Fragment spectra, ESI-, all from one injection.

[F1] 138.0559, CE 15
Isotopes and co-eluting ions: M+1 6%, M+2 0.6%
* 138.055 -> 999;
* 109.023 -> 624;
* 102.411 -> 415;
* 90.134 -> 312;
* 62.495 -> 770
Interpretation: Ion formula probably C7H8NO2-. A better scan would help confirm this. Much of the strong signal is not assigned to this ion. Elutes at 1.5 min.

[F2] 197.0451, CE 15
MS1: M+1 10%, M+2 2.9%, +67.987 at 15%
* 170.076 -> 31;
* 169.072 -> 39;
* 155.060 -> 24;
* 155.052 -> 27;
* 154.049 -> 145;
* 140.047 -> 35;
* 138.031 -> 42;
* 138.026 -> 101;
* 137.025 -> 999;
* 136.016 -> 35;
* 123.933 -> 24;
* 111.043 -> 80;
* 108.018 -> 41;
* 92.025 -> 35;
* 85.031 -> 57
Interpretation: Composition C9H9O5-; not identified further. A better scan would help confirm this. Estimated probability 0.97. Elutes at 1.6 min.
Peak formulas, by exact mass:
  85.031 = C4H5O2-
  137.025 = C7H5O3- (loss of C2H4O2)

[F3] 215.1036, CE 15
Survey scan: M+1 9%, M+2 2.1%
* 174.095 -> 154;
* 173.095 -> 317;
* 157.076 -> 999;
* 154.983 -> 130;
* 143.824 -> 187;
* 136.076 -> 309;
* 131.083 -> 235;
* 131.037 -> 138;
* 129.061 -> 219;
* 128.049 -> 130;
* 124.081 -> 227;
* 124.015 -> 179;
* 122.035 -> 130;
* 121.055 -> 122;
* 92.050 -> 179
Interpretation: Ion formula probably C9H15N2O4-. Much of the strong signal is not assigned to this ion. Elutes at 1.6 min.

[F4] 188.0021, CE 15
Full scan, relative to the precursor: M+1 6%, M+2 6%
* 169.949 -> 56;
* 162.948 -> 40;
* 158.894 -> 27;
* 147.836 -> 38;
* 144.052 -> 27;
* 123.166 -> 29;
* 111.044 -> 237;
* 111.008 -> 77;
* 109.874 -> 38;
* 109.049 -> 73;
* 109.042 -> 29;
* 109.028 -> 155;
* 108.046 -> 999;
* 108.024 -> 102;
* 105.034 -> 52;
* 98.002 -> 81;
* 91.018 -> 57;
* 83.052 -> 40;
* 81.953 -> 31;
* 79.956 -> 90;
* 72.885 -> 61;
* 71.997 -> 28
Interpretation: Likely formula C6H7NO4S ([M-H]-, ion C6H6NO4S-). A better scan would help confirm this. Estimated probability 0.92. Elutes at 1.4 min.
Peak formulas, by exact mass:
  108.046 = C6H6NO- (loss of SO3)
  111.008 = C5H3O3- (loss of CH3NOS)

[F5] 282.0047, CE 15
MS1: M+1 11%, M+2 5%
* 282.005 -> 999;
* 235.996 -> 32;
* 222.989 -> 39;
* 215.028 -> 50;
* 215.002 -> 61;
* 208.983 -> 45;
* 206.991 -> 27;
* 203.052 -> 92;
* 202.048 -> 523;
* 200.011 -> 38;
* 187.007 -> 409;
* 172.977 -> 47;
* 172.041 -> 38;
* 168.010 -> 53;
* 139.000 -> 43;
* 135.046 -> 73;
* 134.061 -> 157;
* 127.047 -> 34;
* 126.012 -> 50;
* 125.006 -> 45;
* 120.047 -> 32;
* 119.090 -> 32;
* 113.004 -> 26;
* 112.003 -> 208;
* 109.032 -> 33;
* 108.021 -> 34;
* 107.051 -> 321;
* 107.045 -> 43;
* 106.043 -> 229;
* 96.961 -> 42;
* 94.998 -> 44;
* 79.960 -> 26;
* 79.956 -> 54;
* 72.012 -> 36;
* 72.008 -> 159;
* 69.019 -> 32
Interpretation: Ion formula probably C9H9NNaO6S-. Another ion of the same compound would help confirm this. Estimated probability 0.57. Elutes at 1.3 min.
Peak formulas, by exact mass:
  72.008 = C2H2NO2-
  94.998 = CH3O5-
  96.961 = HO4S-
  107.051 = C7H7O-
  112.003 = C2H3NNaO3-
  125.006 = C6H5OS-
  134.061 = C8H8NO-
  135.046 = C8H7O2-
  139.000 = C4H4NaO4-
  168.010 = C5H7NNaO2S-
  187.007 = C7H7O4S- (loss of C2H2NNaO2)
  202.048 = C9H9NNaO3- (loss of SO3)
  206.991 = C7H4NaO6- (loss of C2H5NS)
  215.002 = C8H7O5S- (loss of CH2NNaO)
  282.005 = precursor

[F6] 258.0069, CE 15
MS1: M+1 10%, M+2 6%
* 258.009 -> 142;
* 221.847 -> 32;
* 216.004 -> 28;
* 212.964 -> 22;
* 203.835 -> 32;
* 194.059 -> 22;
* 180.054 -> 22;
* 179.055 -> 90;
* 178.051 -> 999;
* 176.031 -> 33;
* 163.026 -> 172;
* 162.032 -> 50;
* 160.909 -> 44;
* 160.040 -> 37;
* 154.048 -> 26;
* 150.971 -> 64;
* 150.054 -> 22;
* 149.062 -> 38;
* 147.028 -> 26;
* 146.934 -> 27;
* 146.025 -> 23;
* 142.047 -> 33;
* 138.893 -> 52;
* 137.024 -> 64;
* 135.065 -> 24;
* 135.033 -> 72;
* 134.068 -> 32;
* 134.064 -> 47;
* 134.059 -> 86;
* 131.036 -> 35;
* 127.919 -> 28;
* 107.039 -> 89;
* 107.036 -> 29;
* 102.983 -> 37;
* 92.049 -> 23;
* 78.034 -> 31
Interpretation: Likely formula C9H9NO6S ([M-H]-, ion C9H8NO6S-). Estimated probability 0.77. Elutes at 1.6 min.
Peak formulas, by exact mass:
  137.024 = C7H5O3-
  150.971 = C3H3O5S-
  178.051 = C9H8NO3- (loss of SO3)
  258.009 = precursor

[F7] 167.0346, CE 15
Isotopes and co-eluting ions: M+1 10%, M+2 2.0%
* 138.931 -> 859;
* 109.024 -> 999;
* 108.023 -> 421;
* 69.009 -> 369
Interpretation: Composition C8H7O4-; not identified further. A better scan would help confirm this. Much of the strong signal is not assigned to this ion. Elutes at 1.5 min.

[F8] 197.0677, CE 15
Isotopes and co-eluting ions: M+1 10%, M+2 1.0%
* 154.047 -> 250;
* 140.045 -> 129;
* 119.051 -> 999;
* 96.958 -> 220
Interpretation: Ion formula probably C7H9N4O3-. Possibly formed in the source. Much of the strong signal is not assigned to this ion. Elutes at 1.3 min.

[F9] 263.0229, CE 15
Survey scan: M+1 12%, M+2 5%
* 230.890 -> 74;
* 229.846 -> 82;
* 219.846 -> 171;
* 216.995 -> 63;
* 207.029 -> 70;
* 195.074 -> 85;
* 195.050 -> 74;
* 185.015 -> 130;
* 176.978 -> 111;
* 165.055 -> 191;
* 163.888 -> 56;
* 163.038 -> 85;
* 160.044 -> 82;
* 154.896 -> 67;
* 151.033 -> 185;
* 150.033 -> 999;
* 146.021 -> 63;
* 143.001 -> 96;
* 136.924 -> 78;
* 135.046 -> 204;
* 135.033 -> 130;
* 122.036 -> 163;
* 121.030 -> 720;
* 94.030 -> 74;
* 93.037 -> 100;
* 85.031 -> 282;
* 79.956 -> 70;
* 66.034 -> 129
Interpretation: Formula candidates: C12H8ClN2O3-, score 0.08. Elutes at 1.4 min.

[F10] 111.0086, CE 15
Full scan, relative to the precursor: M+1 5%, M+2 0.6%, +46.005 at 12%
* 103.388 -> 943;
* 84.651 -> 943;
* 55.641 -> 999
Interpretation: Ion formula probably C5H3O3-. A better scan would help confirm this. Much of the strong signal is not assigned to this ion. Elutes at 1.3 min.

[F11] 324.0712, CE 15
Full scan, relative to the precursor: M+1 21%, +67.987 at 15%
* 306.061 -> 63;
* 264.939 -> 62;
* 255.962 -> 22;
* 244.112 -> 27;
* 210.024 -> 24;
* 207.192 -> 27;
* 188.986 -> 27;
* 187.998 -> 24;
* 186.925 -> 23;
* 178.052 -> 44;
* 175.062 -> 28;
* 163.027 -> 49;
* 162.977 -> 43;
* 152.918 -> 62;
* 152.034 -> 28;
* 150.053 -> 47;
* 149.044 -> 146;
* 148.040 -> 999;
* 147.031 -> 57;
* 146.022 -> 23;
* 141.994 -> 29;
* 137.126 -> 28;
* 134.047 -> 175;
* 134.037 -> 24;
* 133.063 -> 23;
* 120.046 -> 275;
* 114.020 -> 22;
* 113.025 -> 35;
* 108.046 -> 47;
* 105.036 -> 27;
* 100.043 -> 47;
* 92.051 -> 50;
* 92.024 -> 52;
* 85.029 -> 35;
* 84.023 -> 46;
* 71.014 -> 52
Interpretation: Ion formula probably C14H14NO8-. Estimated probability 0.74. Elutes at 1.4 min.
Peak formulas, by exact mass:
  71.014 = C3H3O2-
  92.051 = C6H6N-
  108.046 = C6H6NO-
  120.046 = C7H6NO-
  134.047 = C4H8NO4-
  147.031 = C5H7O5-
  148.040 = C8H6NO2-
  178.052 = C9H8NO3-
  306.061 = C14H12NO7- (loss of H2O)

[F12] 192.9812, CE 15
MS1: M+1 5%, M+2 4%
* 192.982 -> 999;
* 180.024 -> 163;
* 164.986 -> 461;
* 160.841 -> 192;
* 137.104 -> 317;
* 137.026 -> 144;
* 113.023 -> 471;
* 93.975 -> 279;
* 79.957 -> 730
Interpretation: Ion formula probably C5H5O6S-. Estimated probability 0.59. Elutes at 1.3 min.
Structure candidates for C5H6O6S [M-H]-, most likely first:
  ethenyl 2,2-dioxo-1,3,2-dioxathiolane-4-carboxylate, C=COC(=O)C1COS(=O)(=O)O1 13%
  4-methyl-2,5-dioxooxolane-3-sulfonic acid, CC1C(=O)OC(=O)C1S(=O)(=O)O 5%
  other 82%
Peak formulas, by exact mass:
  113.023 = C5H5O3- (loss of SO3)
  164.986 = C4H5O5S- (loss of CO)
  192.982 = precursor

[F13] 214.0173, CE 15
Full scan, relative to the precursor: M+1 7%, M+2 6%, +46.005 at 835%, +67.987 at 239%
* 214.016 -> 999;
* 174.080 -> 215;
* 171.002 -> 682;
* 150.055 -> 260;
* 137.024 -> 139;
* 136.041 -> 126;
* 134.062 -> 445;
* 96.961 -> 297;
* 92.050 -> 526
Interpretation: Likely formula C8H9NO4S ([M-H]-, ion C8H8NO4S-). A better scan would help confirm this. Estimated probability 0.71. Elutes at 1.3 min.
Structure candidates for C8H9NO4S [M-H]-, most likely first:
  4-acetamidobenzenesulfonic acid, CC(=O)Nc1ccc(S(=O)(=O)O)cc1 27%
  other 73%
Peak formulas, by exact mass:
  92.050 = C6H6N-
  96.961 = HO4S-
  134.062 = C8H8NO- (loss of SO3)
  136.041 = C7H6NO2- (loss of CH2O2S)
  137.024 = C7H5O3- (loss of CH3NOS)
  150.055 = C8H8NO2- (loss of O2S)
  214.016 = precursor

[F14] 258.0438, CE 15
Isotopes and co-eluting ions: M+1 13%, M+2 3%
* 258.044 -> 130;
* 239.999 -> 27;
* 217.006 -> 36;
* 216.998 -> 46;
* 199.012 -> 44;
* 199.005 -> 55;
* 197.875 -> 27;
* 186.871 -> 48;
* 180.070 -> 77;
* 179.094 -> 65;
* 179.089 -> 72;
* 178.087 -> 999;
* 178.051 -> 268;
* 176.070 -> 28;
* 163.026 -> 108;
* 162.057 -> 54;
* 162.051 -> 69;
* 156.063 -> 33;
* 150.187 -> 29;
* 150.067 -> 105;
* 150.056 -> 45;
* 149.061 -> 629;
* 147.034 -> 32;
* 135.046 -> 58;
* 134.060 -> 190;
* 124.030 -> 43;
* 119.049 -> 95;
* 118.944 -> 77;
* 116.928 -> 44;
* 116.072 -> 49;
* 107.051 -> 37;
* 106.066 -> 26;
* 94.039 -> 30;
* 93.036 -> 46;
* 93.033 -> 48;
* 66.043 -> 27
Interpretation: Ion formula probably C10H12NO5S-. A better scan would help confirm this. Estimated probability 0.70. Elutes at 1.4 min.
Peak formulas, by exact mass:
  93.036 = C6H5O-
  119.049 = C8H7O-
  134.060 = C8H8NO-
  135.046 = C8H7O2-
  149.061 = C9H9O2-
  150.056 = C8H8NO2-
  162.057 = C9H8NO2- (loss of CH4O3S)
  178.051 = C9H8NO3- (loss of CH4O2S)
  178.087 = C10H12NO2- (loss of SO3)
  258.044 = precursor

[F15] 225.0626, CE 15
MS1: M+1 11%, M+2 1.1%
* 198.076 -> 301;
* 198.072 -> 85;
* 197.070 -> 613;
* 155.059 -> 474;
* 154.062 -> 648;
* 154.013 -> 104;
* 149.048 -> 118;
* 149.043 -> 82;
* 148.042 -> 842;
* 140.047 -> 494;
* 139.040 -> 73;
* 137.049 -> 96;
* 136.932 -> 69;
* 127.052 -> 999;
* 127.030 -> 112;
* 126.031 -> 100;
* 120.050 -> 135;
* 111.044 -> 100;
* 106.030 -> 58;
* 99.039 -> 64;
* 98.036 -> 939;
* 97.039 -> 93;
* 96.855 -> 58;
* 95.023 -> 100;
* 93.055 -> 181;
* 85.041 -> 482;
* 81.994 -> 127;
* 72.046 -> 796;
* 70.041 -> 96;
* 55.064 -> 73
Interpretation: Tentatively 5-Acetylamino-6-formylamino-3-methyluracil, CC(=O)Nc1c(NC=O)[nH]c(=O)n(C)c1=O or a related isomer (C8H10N4O4, [M-H]-). Likely class: Organonitrogen compounds. Estimated probability 0.50. Elutes at 1.3 min.
Structure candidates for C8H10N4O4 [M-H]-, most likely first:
  5-Acetylamino-6-formylamino-3-methyluracil, CC(=O)Nc1c(NC=O)[nH]c(=O)n(C)c1=O 38%
  other 62%
Peak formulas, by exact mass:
  72.046 = C3H6NO-
  81.994 = C3NO2-
  85.041 = C3H5N2O-
  98.036 = C3H4N3O-
  106.030 = C6H4NO-
  126.031 = C4H4N3O2- (loss of C4H5NO2)
  127.052 = C5H7N2O2- (loss of C3H2N2O2)
  140.047 = C5H6N3O2- (loss of C3H3NO2)
  154.062 = C6H8N3O2- (loss of C2HNO2)

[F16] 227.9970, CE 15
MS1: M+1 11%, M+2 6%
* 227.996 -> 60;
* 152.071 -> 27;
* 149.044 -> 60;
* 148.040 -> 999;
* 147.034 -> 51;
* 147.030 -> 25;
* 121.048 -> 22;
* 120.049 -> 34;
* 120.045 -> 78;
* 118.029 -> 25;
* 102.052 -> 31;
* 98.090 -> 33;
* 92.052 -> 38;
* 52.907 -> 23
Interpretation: Likely formula C8H7NO5S ([M-H]-, ion C8H6NO5S-). A better scan would help confirm this. Estimated probability 0.88. Elutes at 1.2 min.
Structure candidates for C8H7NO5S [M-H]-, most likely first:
  3-hydroxyindolin-2-one sulfate, O=S(=O)(O)OC1C(O)=Nc2ccccc21 12%
  (2-oxo-1,3-dihydroindol-5-yl) hydrogen sulfate, O=C1Cc2cc(OS(=O)(=O)O)ccc2N1 5%
  (5-hydroxy-1H-indol-6-yl) hydrogen sulfate, O=S(=O)(O)Oc1cc2[nH]ccc2cc1O 3%
  other 80%
Peak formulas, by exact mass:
  120.045 = C7H6NO-
  148.040 = C8H6NO2- (loss of SO3)
  227.996 = precursor

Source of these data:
Mass spectrometer: Waters SYNAPT G2-S
